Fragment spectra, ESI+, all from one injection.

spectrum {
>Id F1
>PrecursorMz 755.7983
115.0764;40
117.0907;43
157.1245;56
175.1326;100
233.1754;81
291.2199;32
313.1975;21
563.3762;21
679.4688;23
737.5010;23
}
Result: Fragments with one fitting formula: 115.0764 C6H11O2+. RT 10.1 min.

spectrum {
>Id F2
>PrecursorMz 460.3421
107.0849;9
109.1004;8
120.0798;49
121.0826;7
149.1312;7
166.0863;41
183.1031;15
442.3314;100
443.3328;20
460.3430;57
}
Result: Tentative composition C28H46NO4+. Estimated probability 0.87. RT 6.2 min.
Peak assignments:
460.3430 precursor
442.3314 C28H44NO3+
166.0863 C9H12NO2+
149.1312 C11H17+
120.0798 C8H10N+
109.1004 C8H13+
107.0849 C8H11+

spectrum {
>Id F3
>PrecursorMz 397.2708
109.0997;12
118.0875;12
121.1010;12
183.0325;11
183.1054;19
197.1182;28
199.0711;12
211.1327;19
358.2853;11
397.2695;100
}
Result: Fragments with one fitting formula: 121.1010 C9H13+. Ranked ion formulas (unconfirmed): C21H37N2O5+, score 0.10. RT 7.0 min.

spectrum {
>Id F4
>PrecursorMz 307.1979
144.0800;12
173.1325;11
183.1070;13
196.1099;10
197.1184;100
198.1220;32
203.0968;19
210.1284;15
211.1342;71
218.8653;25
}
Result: No confident match or formula. RT 8.1 min.

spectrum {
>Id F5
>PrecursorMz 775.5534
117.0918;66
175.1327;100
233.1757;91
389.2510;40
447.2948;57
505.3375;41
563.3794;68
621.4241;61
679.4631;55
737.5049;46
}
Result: Fragments with one fitting formula: 117.0918 C6H13O2+. RT 11.4 min.

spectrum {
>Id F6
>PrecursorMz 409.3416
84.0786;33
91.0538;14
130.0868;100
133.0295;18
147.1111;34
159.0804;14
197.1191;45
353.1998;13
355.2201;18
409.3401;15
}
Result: C24H45N2O3+; most likely C24H44N2O3 as [M+H]+. No structure assigned. Estimated probability 0.89. RT 6.2 min.
Peak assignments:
409.3401 precursor
159.0804 C11H11O+
133.0295 C8H5O2+
130.0868 C6H12NO2+
91.0538 C7H7+

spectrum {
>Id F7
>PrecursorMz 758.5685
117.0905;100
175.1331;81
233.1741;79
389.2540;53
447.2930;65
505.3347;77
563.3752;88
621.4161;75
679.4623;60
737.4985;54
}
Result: Tentative composition C42H81NO8P+. RT 9.9 min.

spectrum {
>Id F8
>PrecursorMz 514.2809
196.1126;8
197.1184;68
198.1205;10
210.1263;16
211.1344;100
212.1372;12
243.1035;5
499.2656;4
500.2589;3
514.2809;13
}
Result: Tentative composition C32H37N2O4+. What was isolated is the M+1 isotope of that ion. Estimated probability 0.75. RT 6.5 min.

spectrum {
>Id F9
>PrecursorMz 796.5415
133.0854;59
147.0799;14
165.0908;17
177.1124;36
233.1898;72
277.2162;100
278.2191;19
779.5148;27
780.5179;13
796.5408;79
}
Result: C40H78NO14+; most likely C40H74O14 as [M+NH4]+. No structure assigned. Estimated probability 0.89. RT 6.6 min.
Structure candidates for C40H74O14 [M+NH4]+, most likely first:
Triton X-100.13, CC(C)(C)CC(C)(C)c1ccc(OCCOCCOCCOCCOCCOCCOCCOCCOCCOCCOCCOCCOCCO)cc1 46%
CCCCCCCCc1ccc(OCCOCCOCCOCCOCCOCCOCCOCCOCCOCCOCCOCCOCCO)cc1 13%
something else 41%
Peak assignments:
796.5408 precursor
779.5148 C40H75O14+
277.2162 C18H29O2+
233.1898 C16H25O+
177.1124 C8H17O4+
165.0908 C10H13O2+
147.0799 C10H11O+
133.0854 C6H13O3+

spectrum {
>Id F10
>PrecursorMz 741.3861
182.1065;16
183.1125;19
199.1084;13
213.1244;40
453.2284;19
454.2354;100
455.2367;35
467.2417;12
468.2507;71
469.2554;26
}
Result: No annotation. RT 7.6 min.

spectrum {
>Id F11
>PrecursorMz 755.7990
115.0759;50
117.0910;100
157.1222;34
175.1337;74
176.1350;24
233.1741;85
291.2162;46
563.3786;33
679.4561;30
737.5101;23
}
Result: Fragments with one fitting formula: 115.0759 C6H11O2+. RT 9.5 min.

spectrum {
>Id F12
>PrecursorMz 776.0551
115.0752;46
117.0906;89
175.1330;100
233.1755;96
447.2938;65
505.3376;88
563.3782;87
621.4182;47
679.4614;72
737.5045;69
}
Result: Unknown. RT 10.9 min.

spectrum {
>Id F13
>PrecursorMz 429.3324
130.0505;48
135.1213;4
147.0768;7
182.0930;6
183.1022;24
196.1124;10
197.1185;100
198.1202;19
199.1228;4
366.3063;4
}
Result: Composition C23H45N2O5+; not identified further. A better scan would help confirm this. Estimated probability 0.92. RT 6.0 min.
Peak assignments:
197.1185 C11H17O3+
196.1124 C14H14N+
183.1022 C10H15O3+
147.0768 C5H11N2O3+
130.0505 C5H8NO3+

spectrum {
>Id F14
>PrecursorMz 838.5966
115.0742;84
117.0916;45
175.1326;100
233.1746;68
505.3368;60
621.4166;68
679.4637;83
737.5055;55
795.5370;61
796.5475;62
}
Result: Neutral losses: C3H6 to 796.5475. Fragments with one fitting formula: 117.0916 C6H13O2+. RT 10.7 min.

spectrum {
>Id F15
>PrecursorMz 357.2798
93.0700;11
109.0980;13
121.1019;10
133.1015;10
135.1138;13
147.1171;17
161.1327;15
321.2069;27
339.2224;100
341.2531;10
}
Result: Tentative composition C24H37O2+. Some main peaks are unassigned, so the spectrum may be mixed. RT 7.0 min.

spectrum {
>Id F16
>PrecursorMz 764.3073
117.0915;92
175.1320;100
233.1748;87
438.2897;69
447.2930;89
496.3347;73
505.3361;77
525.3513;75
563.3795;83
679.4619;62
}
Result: Unassigned. RT 9.5 min.

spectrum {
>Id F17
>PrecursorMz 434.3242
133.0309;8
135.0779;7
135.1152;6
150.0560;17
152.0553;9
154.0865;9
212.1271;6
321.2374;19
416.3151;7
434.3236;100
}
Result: Neutral losses: H2O to 416.3151. RT 6.9 min.

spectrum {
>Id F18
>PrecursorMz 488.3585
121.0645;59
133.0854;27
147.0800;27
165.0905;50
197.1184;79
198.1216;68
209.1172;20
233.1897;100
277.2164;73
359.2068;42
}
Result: [M+NH4]+ of C26H46O7; best candidate, uncertain: CC(C)(C)CC(C)(C)c1ccc(OCCOCCOCCOCCOCCOCCO)cc1. Estimated probability 0.65. RT 6.7 min.
Structure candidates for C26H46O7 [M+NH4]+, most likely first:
CC(C)(C)CC(C)(C)c1ccc(OCCOCCOCCOCCOCCOCCO)cc1 65%
CCCCCCCCc1ccc(OCCOCCOCCOCCOCCOCCO)cc1 4%
something else 31%
Peak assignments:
359.2068 C18H31O7+
233.1897 C16H25O+
209.1172 C12H17O3+
197.1184 C11H17O3+
165.0905 C10H13O2+
147.0800 C10H11O+
121.0645 C8H9O+

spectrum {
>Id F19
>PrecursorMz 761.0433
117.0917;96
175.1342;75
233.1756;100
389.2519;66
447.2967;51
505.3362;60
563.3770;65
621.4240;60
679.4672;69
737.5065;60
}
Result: Fragments with one fitting formula: 117.0917 C6H13O2+. RT 10.6 min.

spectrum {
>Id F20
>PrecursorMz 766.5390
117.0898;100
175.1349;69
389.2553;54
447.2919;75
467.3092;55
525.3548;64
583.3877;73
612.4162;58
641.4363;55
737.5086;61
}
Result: C43H77NO8P+; most likely C43H76NO8P as [M+H]+. No structure assigned. A better scan would help confirm this. Estimated probability 0.78. RT 9.2 min.
Peak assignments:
737.5086 C42H74O8P+
525.3548 C26H54O8P+
467.3092 C23H48O7P+
117.0898 C6H13O2+

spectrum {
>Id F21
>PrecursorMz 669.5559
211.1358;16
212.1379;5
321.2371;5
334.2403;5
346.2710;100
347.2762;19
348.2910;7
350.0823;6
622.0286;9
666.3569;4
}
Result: Tentative composition C40H74N2NaO4+. A better scan would help confirm this. Estimated probability 0.85. RT 7.2 min.
Peak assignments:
348.2910 C22H38NO2+
321.2371 C18H34NaO3+

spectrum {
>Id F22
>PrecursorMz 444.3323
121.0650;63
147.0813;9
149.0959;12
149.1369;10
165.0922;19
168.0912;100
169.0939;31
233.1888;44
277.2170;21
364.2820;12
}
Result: Composition C24H46NO6+; not identified further. A better scan would help confirm this. Some main peaks are unassigned, so the spectrum may be mixed. RT 6.7 min.

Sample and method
Organism: Mus musculus
MS platform: impact
Material: caecum tissue
Extract: methanol-water (1:1)
Method: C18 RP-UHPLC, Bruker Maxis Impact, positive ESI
Health: healthy
Project: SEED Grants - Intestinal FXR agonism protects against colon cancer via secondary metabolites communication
Keywords: SEED Grants, Mouse, GNPS, Metabolomics
Repository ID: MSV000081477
